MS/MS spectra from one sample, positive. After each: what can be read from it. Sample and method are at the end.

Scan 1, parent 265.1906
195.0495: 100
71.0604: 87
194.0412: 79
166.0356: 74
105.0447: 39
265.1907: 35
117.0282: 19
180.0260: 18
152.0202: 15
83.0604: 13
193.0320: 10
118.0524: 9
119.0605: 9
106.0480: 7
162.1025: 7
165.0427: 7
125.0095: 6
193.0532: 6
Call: Composition C15H25N2O2+; not identified further. This scan alone may not settle the call. Some main peaks are unassigned, so the spectrum may be mixed. RT = 1.4 min

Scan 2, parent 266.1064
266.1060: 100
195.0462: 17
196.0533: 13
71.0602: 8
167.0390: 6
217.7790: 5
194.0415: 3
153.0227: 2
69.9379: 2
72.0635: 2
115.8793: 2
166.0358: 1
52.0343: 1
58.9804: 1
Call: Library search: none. Tentative formulas, best first: C11H16N5OS+ 0.85. Top candidate: [M+H]+ of C11H15N5OS. If C11H16N5OS+: peaks explained: 196.0533 C8H10N3OS+, 167.0390 C6H7N4S+, 153.0227 C5H5N4S+, 71.0602 C3H7N2+. RT = 1.4 min

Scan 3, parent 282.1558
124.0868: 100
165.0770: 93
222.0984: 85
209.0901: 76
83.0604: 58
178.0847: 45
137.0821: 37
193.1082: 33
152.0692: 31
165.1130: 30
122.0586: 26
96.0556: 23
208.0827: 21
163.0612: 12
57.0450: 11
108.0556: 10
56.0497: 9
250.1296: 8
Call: [M+H]+ of C12H19N5O3, probably Caffeine, 8-((3-methoxypropyl)amino)-, COCCCNc1nc2c(c(=O)n(C)c(=O)n2C)n1C. Likely class: Imidazopyrimidines. Estimated probability 0.77. RT = 2.4 min.
Structure candidates for C12H19N5O3 [M+H]+, most likely first: Caffeine, 8-((3-methoxypropyl)amino)-, COCCCNc1nc2c(c(=O)n(C)c(=O)n2C)n1C 0.77 | other 0.23
Fragment ions: 56.0497 C3H6N+ | 57.0450 C2H5N2+ | 83.0604 C4H7N2+ | 96.0556 C4H6N3+ | 108.0556 C5H6N3+ | 122.0586 C5H6N4+• | 124.0868 C6H10N3+ | 137.0821 C6H9N4+ | 152.0692 C6H8N4O+• | 163.0612 C7H7N4O+ | 165.0770 C7H9N4O+ | 165.1130 C8H13N4+ | 178.0847 C8H10N4O+• | 193.1082 C9H13N4O+ (loss of C3H7NO2) | 208.0827 C8H10N5O2+ from *Nc1nc2c(c(=O)n(C)c(=O)n2C)n1C | 209.0901 C8H11N5O2+• | 222.0984 C9H12N5O2+ from *CNc1nc2c(c(=O)n(C)c(=O)n2C)n1C | 250.1296 C11H16N5O2+ (loss of CH4O)

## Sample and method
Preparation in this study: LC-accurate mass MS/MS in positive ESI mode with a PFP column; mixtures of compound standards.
Material: mixture of reference compounds (metabolites and exposome chemicals)
Run type: standard
Method: positive ESI, PFP column
Study: 2022 CASMI Contest - Raw Data
